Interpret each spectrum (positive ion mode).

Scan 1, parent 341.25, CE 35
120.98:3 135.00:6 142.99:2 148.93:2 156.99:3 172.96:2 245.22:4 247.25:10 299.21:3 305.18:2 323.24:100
Best ion formula, uncertain: C23H33O2+. The call may need more than this one scan. RT 86.7 min.

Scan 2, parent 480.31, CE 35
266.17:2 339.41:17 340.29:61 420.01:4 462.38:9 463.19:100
Best ion formula, uncertain: C23H47NO7P+. The call may need more than this one scan. RT 86.8 min.

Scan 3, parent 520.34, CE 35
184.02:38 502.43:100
Best ion formula, uncertain: C26H51NO7P+. The call may need more than this one scan. RT 86.9 min.

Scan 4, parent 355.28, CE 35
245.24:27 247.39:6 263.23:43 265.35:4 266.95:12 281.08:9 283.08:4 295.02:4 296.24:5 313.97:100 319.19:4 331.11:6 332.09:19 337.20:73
Best ion formula, uncertain: C21H39O4+. The call may need more than this one scan. RT 86.9 min.

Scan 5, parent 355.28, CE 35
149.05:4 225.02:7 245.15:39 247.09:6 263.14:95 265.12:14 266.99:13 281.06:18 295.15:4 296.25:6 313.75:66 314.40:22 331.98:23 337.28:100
Best ion formula, uncertain: C21H39O4+. The call may need more than this one scan. RT 87.0 min.

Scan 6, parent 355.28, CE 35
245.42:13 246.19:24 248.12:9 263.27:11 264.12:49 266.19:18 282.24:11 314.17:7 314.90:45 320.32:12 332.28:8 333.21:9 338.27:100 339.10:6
Best ion formula, uncertain: C21H39O4+. The call may need more than this one scan. RT 87.1 min.

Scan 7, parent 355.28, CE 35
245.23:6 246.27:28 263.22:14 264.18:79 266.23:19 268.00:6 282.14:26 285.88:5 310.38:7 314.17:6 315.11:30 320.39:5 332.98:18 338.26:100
Best ion formula, uncertain: C21H39O4+. The call may need more than this one scan. RT 87.1 min.

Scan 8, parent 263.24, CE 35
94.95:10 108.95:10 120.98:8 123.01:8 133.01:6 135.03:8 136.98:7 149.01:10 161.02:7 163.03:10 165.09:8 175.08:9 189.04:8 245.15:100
Best ion formula, uncertain: C18H31O+. The call may need more than this one scan. RT 87.1 min.

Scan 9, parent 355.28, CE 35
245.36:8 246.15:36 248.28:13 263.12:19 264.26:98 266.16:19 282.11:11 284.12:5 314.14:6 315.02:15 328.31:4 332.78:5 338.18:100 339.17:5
Best ion formula, uncertain: C21H39O4+. The call may need more than this one scan. RT 87.1 min.

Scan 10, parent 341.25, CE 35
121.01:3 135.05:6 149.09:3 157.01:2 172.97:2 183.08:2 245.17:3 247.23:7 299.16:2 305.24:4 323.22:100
Best ion formula, uncertain: C23H33O2+. The call may need more than this one scan. RT 87.3 min.

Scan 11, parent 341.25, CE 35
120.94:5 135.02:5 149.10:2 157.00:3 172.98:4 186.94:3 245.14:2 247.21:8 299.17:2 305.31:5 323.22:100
Best ion formula, uncertain: C23H33O2+. The call may need more than this one scan. RT 87.3 min.

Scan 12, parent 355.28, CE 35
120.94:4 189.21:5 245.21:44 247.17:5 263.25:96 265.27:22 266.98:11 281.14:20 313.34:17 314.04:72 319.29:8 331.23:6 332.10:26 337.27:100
Best ion formula, uncertain: C21H39O4+. The call may need more than this one scan. RT 87.5 min.

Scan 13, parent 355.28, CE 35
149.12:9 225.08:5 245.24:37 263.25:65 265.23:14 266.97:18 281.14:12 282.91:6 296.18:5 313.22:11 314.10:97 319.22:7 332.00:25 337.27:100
Best ion formula, uncertain: C21H39O4+. The call may need more than this one scan. RT 87.5 min.

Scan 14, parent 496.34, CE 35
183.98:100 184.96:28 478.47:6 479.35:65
Best ion formula, uncertain: C24H51NO7P+. The call may need more than this one scan. RT 87.6 min.

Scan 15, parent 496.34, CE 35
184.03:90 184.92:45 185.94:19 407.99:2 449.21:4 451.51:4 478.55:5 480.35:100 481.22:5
Best ion formula, uncertain: C24H51NO7P+. The call may need more than this one scan. RT 87.6 min.

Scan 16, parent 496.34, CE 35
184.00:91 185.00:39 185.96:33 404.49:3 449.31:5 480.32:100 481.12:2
Best ion formula, uncertain: C24H51NO7P+. The call may need more than this one scan. Confidence 0.84. RT 87.7 min.

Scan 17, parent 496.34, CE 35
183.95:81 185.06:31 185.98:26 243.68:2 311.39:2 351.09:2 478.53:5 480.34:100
Best ion formula, uncertain: C24H51NO7P+. The call may need more than this one scan. RT 87.7 min.

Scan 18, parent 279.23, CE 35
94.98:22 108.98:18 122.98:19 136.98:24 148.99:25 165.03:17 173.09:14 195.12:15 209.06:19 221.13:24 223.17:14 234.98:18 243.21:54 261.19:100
Best ion formula, uncertain: C18H31O2+. The call may need more than this one scan. RT 87.9 min.

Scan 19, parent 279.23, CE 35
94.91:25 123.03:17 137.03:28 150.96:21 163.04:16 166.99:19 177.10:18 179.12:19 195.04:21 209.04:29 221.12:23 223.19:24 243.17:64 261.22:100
Best ion formula, uncertain: C18H31O2+. The call may need more than this one scan. RT 88.0 min.

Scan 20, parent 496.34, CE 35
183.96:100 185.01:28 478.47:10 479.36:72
Best ion formula, uncertain: C24H51NO7P+. The call may need more than this one scan. RT 88.1 min.

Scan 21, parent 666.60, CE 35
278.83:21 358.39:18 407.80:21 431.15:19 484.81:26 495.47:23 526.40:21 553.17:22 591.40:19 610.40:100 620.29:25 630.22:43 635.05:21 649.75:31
Best ion formula, uncertain: C41H80NO5+. The call may need more than this one scan. RT 88.2 min.

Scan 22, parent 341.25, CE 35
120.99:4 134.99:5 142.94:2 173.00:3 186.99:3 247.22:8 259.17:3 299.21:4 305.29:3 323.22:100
Best ion formula, uncertain: C23H33O2+. The call may need more than this one scan. RT 88.2 min.

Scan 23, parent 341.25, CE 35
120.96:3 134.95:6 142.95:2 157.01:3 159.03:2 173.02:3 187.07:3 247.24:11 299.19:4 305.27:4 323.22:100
Best ion formula, uncertain: C23H33O2+. The call may need more than this one scan. RT 88.3 min.

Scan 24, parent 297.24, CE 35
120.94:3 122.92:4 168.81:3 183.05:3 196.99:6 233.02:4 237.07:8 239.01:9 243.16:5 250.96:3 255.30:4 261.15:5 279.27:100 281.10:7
Best ion formula, uncertain: C18H33O3+. The call may need more than this one scan. RT 88.6 min.

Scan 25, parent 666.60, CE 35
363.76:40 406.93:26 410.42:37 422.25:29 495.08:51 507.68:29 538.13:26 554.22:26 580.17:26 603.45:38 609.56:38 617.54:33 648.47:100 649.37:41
Best ion formula, uncertain: C41H80NO5+. The call may need more than this one scan. RT 88.6 min.

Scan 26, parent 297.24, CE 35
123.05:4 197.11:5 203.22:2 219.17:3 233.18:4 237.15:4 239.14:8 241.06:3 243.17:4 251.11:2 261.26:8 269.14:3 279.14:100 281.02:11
Best ion formula, uncertain: C18H33O3+. The call may need more than this one scan. RT 88.6 min.

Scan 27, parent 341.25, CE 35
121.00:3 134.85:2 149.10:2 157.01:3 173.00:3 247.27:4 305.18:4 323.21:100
Best ion formula, uncertain: C23H33O2+. The call may need more than this one scan. RT 88.7 min.

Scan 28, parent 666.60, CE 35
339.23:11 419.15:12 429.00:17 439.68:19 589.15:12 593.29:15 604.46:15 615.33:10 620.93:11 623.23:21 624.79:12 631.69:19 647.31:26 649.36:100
Best ion formula, uncertain: C41H80NO5+. The call may need more than this one scan. RT 88.7 min.

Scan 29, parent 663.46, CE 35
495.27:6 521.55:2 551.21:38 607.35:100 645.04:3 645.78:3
Best ion formula, uncertain: C42H64O4P+. The call may need more than this one scan. RT 88.7 min.

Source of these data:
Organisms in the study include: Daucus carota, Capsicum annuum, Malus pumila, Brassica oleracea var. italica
Instrument: LTQ-FT (Thermo Fisher Scientific)
Run details: isolate: KDRI2022_SE62_KP014; organism: Cucurbita maxima; tissue: fruit
Dataset: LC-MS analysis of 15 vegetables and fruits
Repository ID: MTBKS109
